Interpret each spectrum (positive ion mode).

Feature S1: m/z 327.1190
medium [10-50%]	98.9845 110.0600 [C6H8NO+] 124.0758 [C7H10NO+] 147.0806 [C10H11O+ (loss of C4H8N2O6)] 154.0498 [C7H8NO3+ (loss of C7H11NO4)] 164.0707 [C9H10NO2+ (loss of C5H9NO5)] 174.0910 [C11H12NO+ (loss of C3H7NO6)] 191.0685 202.0875 [C12H12NO2+ (loss of C2H7NO5)] 220.0968 [C12H14NO3+ (loss of C2H5NO4)] 221.2801 236.0920 [C12H14NO4+ (loss of C2H5NO3)] 263.1037 [C13H15N2O4+ (loss of CH2O2 + H2O)] 281.1122 291.0979 [C14H15N2O5+ (loss of 2 H2O)] 291.1320 295.1297 309.1475 310.0934 [C14H16NO7+ (loss of NH3)]
tall [above 50% of base peak]	74.0970 [C4H12N+] 309.1070 327.1168 [C14H19N2O7+ precursor]
-> Ion formula probably C14H19N2O7+. Confidence 0.58. Elutes at 75 s.
Structure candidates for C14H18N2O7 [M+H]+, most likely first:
- Humilixanthin, O=C(O)C1=CC(=CC=NC(CCCO)C(=O)O)CC(C(=O)O)N1 (0.18)
- something else (0.82)

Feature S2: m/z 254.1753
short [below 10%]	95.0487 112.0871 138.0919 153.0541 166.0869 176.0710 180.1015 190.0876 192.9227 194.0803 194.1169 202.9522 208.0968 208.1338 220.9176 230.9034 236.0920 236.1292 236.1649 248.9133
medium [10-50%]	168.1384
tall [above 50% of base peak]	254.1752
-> The ion is C14H24NO3+. This ion alone may not settle the call. Elutes at 76 s.

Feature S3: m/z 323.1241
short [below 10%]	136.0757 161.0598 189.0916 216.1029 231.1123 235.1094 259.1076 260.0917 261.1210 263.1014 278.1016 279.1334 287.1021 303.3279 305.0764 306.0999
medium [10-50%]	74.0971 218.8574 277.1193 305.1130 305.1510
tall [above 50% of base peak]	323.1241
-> Ion C15H19N2O6+, likely [M+H]+ of C15H18N2O6; structure open. Elutes at 76 s.

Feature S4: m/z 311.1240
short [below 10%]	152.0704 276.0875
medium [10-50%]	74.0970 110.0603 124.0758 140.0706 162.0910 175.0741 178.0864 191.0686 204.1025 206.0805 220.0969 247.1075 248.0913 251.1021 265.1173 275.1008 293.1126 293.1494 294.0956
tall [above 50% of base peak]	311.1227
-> Losses from the precursor: H2O + NH3 to 276.0875. Low-mass fragments fit 124.0758 C7H10NO+, 110.0603 C6H8NO+, 74.0970 C4H12N+. Elutes at 76 s.

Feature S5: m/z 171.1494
short [below 10%]	72.0816 79.0547 83.0497 [C5H7O+ (loss of C4H12N2)] 111.0446 127.0497 147.9447 148.9771 153.1389
medium [10-50%]	55.0550 [C4H7+ (loss of C5H12N2O)] 83.0861 [C6H11+ (loss of C3H8N2O)]
tall [above 50% of base peak]	72.0451 [C3H6NO+ (loss of C6H13N)] 89.0715 [C3H9N2O+ (loss of C6H10)] 171.1493 [C9H19N2O+ precursor]
-> Ion C9H19N2O+, likely [M+H]+ of C9H18N2O; structure open. Confidence 0.89. Elutes at 80 s.
Structure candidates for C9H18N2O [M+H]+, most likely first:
- 3-Cyclohexyl-1,1-dimethylurea, CN(C)C(=O)NC1CCCCC1 (0.14)
- something else (0.86)

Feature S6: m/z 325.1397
short [below 10%]	74.0969 [C4H12N+] 95.0494 [C6H7O+] 122.0602 [C7H8NO+] 138.0555 [C7H8NO2+ (loss of C8H13NO4)] 149.0598 [C9H9O2+ (loss of C6H12N2O4)] 261.0843 262.0708 264.0866 265.1185 [C13H17N2O4+ (loss of C2H4O2)] 279.1321 308.1147 [C15H18NO6+ (loss of NH3)]
medium [10-50%]	174.0912 [C11H12NO+ (loss of C4H9NO5)] 190.0866 [C11H12NO2+ (loss of C4H9NO4)] 218.0808 220.0987 235.1072 263.1032 [C13H15N2O4+ (loss of C2H6O2)] 279.0969 289.0800 307.0902 307.1297 [C15H19N2O5+ (loss of H2O)]
tall [above 50% of base peak]	325.1400 [C15H21N2O6+ precursor]
-> Ion C15H21N2O6+, likely [M+H]+ of C15H20N2O6; structure open. Confidence 0.77. Elutes at 81 s.

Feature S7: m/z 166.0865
short [below 10%]	56.0503 [C3H6N+ (loss of C6H6O2)] 58.0659 [C3H8N+ (loss of C6H4O2)] 67.0550 [C5H7+ (loss of C4H5NO2)] 74.0606 [C3H8NO+ (loss of C6H4O)] 106.0658 [C7H8N+ (loss of C2H4O2)] 120.0447 [C7H6NO+ (loss of C2H6O)] 120.0808 [C8H10N+ (loss of CH2O2)] 122.0603 [C7H8NO+ (loss of C2H4O)] 124.0397 [C6H6NO2+ (loss of C3H6)] 124.0757 [C7H10NO+ (loss of C2H2O)] 134.0601 [C8H8NO+ (loss of CH4O)] 137.9867 138.0555 [C7H8NO2+ (loss of C2H4)] 140.0699 142.9668 148.0756 [C9H10NO+ (loss of H2O)] 148.1116
medium [10-50%]	118.0866 123.0683 [C7H9NO+•] 138.0914 [C8H12NO+ (loss of CO)] 151.0629 [C8H9NO2+•]
tall [above 50% of base peak]	166.0865 [C9H12NO2+ precursor]
-> The ion is C9H12NO2+. Confidence 1.00. Elutes at 83 s.

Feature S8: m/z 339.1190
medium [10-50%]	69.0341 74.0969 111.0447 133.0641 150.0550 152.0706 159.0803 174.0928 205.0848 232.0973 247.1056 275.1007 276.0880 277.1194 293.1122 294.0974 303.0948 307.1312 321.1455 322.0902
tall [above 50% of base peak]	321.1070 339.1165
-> Losses from the precursor: CH3NO to 294.0974. Low-mass fragments fit 111.0447 C6H7O2+, 74.0969 C4H12N+, 69.0341 C4H5O+. Elutes at 76 s.

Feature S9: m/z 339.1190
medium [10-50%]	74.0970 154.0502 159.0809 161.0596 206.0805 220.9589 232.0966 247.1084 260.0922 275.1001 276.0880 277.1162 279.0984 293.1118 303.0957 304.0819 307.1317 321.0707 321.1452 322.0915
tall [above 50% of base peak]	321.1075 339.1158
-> Ion C15H19N2O7+, likely [M+H]+ of C15H18N2O7; structure open. Elutes at 81 s.

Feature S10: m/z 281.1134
short [below 10%]	73.0474 110.0608 [C6H8NO+ (loss of C7H9NO4)] 119.0855 [C9H11+ (loss of C4H6N2O5)] 174.0920 [C11H12NO+ (loss of C2H5NO4)] 176.0716 [C10H10NO2+ (loss of C3H7NO3)] 178.0867 [C10H12NO2+ (loss of C3H5NO3)] 190.0864 [C11H12NO2+ (loss of C2H5NO3)] 192.1007 218.0808 219.1136 [C12H15N2O2+ (loss of CH2O3)] 236.0923 [C12H14NO4+ (loss of CH3NO)] 237.1227 245.0935 [C13H13N2O3+ (loss of 2 H2O)] 249.0901 263.0708
medium [10-50%]	235.1083 [C12H15N2O3+ (loss of CH2O2)] 245.1288 249.1236 263.1029 [C13H15N2O4+ (loss of H2O)] 263.1394 266.9994
tall [above 50% of base peak]	281.1133 [C13H17N2O5+ precursor]
-> Ion C13H17N2O5+, likely [M+H]+ of C13H16N2O5; structure open. Confidence 0.76. Elutes at 75 s.

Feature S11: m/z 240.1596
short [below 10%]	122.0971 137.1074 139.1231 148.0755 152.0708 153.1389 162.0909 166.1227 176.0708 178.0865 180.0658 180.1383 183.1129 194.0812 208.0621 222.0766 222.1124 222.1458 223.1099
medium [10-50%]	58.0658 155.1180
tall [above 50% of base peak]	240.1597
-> The ion is C13H22NO3+. This scan alone may not settle the call. Elutes at 73 s.

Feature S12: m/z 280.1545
short [below 10%]	74.0969 [C4H12N+] 138.1274 [C9H16N+ (loss of C6H6O4)] 162.0909 178.0857 180.0646 192.1025 [C11H14NO2+ (loss of C4H8O2)] 206.1175 [C12H16NO2+ (loss of C3H6O2)] 216.1020 [C13H14NO2+ (loss of C2H8O2)] 216.1376 220.1333 [C13H18NO2+ (loss of C2H4O2)] 234.1108 234.1497 [C14H20NO2+ (loss of CH2O2)] 244.0955 248.0933 262.0733 262.1086 262.1438 [C15H20NO3+ (loss of H2O)] 262.1784
tall [above 50% of base peak]	280.1546 [C15H22NO4+ precursor]
-> The ion is C15H22NO4+. This scan alone may not settle the call. Confidence 0.97. Elutes at 73 s.

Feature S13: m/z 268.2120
short [below 10%]	57.0706 [C4H9+] 194.1175 250.1062
tall [above 50% of base peak]	74.0971
-> Ion formula probably C12H30NO5+. Confidence 0.58. Elutes at 78 s.

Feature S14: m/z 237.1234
short [below 10%]	93.0705 [C7H9+ (loss of C5H8N2O3)] 135.0811 [C9H11O+ (loss of C3H6N2O2)] 138.0554 [C7H8NO2+ (loss of C5H9NO)] 145.1011 [C11H13+ (loss of CH4N2O3)] 146.0601 [C9H8NO+ (loss of C3H9NO2)] 150.0910 [C9H12NO+ (loss of C3H5NO2)] 162.0915 [C10H12NO+ (loss of C2H5NO2)] 163.0867 [C9H11N2O+ (loss of C3H6O2)] 164.0708 [C9H10NO2+ (loss of C3H7NO)] 175.1236 [C11H15N2+ (loss of CH2O3)] 177.1030 [C10H13N2O+ (loss of C2H4O2)] 192.1018 [C11H14NO2+ (loss of CH3NO)] 193.0977 [C10H13N2O2+ (loss of C2H4O)] 205.0978 [C11H13N2O2+ (loss of CH4O)] 205.1342 209.0947 220.0955 220.7536
medium [10-50%]	191.1186 [C11H15N2O+ (loss of CH2O2)] 219.0767 219.1131 [C12H15N2O2+ (loss of H2O)]
tall [above 50% of base peak]	237.1242 [C12H17N2O3+ precursor]
-> Tentatively Hexobarbital, CN1C(=O)NC(=O)C(C)(C2=CCCCC2)C1=O (C12H16N2O3, [M+H]+). Confidence 0.56. Elutes at 79 s.
Structure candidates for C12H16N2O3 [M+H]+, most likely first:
- Hexobarbital, CN1C(=O)NC(=O)C(C)(C2=CCCCC2)C1=O (0.56)
- something else (0.44)

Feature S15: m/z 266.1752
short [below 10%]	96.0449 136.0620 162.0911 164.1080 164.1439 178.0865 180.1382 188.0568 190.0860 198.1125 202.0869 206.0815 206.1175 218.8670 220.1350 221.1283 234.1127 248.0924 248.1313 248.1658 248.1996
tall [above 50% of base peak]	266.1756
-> Ion formula probably C15H24NO3+. Elutes at 84 s.

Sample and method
Source given for the study: environmental samples
Mass spectrometer: Q Exactive HF
Preparation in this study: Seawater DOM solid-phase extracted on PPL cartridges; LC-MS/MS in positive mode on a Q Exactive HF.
Method: LC-MS/MS positive mode, Q Exactive HF
Extract: PPL solid-phase extraction
Material: seawater dissolved organic matter
Setting: ocean cast 43
Dataset: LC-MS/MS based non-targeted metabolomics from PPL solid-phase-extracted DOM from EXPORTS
